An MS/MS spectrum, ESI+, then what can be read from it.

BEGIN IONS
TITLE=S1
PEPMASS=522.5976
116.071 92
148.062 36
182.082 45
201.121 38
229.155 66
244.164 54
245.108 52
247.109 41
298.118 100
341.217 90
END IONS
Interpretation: Ion formula probably C36H76N+. Some main peaks are unassigned, so the spectrum may be mixed. RT = 111 s

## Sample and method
Source given for the study: environmental samples
Mass spectrometer: maXis
Preparation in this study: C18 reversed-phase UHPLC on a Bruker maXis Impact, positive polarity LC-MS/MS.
Setting: cave
Material: bacterial isolate
Study: Cave Bacteria Metabolic Profiling
